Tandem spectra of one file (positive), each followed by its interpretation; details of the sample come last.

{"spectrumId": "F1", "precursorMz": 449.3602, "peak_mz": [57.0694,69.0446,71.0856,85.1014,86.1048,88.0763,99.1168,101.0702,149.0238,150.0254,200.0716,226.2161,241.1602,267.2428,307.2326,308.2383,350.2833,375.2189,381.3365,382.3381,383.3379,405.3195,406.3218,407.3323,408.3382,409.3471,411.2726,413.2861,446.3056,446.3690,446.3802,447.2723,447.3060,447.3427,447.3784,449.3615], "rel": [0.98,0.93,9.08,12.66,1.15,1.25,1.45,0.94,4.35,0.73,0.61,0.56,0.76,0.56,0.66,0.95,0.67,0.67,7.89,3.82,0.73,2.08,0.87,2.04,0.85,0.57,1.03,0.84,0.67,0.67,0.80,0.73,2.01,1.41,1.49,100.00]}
Small ions: 99.1168 C7H15+, 85.1014 C6H13+, 71.0856 C5H11+. Formula: undetermined. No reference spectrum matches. RT = 36.7 min

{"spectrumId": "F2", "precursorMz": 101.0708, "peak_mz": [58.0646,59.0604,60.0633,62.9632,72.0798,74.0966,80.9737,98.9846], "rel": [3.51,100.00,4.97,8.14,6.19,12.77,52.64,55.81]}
Mass differences fit C2H2O to 59.0604. C4H9N2O+; most likely C4H8N2O as [M+H]+. No structure assigned. Some main peaks are unassigned, so the spectrum may be mixed. RT = 37.2 min

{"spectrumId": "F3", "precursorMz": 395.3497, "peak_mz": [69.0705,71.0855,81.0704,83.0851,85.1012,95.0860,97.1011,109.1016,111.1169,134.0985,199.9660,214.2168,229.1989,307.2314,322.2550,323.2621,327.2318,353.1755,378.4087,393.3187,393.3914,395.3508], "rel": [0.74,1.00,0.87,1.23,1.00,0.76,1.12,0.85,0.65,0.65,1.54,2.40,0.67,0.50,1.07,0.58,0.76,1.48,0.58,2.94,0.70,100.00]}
Small ions: 97.1011 C7H13+, 83.0851 C6H11+, 71.0855 C5H11+. Formula: undetermined. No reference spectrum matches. RT = 37.4 min

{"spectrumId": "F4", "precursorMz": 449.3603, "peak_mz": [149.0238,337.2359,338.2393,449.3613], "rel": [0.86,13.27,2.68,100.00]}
C26H50NaO4+; most likely C26H50O4 as [M+Na]+. No structure assigned. Class: Fatty Acyls. RT = 37.4 min.
Possible structures for C26H50O4 [M+Na]+ (probability): Dioctyl sebacate, CCCCCCCCOC(=O)CCCCCCCCC(=O)OCCCCCCCC, p=0.34 | bis (2ethylhexyl) sebacate, CCCCC(CC)COC(=O)CCCCCCCCC(=O)OCC(CC)CCCC, p=0.13 | bis(6-methylheptyl) decanedioate, CC(C)CCCCCOC(=O)CCCCCCCCC(=O)OCCCCCC(C)C, p=0.05 | dioctan-2-yl decanedioate, CCCCCCC(C)OC(=O)CCCCCCCCC(=O)OC(C)CCCCCC, p=0.03 | something else, p=0.45

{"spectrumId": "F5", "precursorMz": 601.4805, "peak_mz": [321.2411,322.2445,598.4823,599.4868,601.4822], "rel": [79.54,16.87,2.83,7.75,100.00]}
C36H66NaO5+; most likely C36H66O5 as [M+Na]+. No structure assigned. RT = 37.6 min.
Possible structures for C36H66O5 [M+Na]+ (probability): CCCCCCC(O)CC=CCCCCCCCC(=O)OC(=O)CCCCCCCC=CCC(O)CCCCCC, p=0.07 | 12-[(12R)-12-hydroxyoctadec-9-enoyl]oxyoctadec-2-enoic acid, CCCCCCC(O)CC=CCCCCCCCC(=O)OC(CCCCCC)CCCCCCCCC=CC(=O)O, p=0.06 | something else, p=0.87

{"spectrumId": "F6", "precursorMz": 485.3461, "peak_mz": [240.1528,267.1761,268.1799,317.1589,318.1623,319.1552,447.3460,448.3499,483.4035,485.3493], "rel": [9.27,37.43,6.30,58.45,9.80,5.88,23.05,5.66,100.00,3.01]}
Tentative composition C26H54NaO2S2+. RT = 37.8 min

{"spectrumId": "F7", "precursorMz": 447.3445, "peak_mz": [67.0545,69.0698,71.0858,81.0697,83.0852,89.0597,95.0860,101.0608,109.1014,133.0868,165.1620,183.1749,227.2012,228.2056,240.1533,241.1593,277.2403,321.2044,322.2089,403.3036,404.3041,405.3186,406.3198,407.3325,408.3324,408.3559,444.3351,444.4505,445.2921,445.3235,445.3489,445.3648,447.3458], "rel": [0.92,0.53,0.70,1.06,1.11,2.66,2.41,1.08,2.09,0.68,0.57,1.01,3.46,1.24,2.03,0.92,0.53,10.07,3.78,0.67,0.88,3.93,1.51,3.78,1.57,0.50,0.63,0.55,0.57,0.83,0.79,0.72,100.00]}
Small ions: 109.1014 C8H13+, 95.0860 C7H11+, 89.0597 C4H9O2+. Formula: undetermined. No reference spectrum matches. RT = 37.8 min

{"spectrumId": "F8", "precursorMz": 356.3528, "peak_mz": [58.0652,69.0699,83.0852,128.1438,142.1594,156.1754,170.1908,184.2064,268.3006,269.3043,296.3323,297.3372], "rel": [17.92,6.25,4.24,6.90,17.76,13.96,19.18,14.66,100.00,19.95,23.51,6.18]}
Mass differences fit C2H4O2 to 296.3323. C22H46NO2+; most likely C22H45NO2 as [M+H]+. No structure assigned. RT = 37.9 min

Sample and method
Mass spectrometer: maXis
Preparation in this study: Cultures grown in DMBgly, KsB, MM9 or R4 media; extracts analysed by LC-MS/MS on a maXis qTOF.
Sample: medium: DMBgly; run type: medium control
Data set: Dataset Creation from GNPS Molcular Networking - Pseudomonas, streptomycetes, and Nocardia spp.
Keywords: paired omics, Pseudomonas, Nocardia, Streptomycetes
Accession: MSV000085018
